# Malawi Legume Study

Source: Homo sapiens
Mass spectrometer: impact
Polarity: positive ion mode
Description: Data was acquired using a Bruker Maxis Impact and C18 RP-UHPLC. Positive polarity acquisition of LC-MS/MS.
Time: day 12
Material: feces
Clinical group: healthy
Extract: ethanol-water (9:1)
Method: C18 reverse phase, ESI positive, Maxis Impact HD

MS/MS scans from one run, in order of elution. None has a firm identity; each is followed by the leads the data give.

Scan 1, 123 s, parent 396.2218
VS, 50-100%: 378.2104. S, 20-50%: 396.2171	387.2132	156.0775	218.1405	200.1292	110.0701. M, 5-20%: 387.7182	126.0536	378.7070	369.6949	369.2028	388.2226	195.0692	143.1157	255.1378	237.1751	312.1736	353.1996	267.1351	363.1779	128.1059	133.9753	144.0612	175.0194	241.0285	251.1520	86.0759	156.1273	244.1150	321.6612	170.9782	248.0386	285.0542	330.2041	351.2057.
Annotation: Precursor loses H2O to 378.2104.

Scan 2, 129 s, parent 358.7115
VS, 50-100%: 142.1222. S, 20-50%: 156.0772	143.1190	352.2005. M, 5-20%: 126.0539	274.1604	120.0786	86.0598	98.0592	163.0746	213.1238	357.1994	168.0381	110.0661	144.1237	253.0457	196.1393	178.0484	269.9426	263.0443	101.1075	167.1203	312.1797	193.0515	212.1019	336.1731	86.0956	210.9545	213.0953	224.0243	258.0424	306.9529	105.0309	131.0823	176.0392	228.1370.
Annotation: Low-mass fragments fit 143.1190 C7H15N2O+, 101.1075 C5H13N2+, 86.0956 C5H12N+, 86.0598 C4H8NO+.

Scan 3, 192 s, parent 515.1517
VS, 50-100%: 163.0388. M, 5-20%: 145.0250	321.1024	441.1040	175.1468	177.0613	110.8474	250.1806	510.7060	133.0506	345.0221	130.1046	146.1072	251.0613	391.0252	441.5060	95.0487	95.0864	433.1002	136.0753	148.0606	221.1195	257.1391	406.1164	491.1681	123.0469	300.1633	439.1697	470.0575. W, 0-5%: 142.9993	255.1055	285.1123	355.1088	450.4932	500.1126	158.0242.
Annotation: Low-mass fragments fit 95.0864 C7H11+. Tentative formulas, best first: C21H27N2O13+ (74% of fragment height).
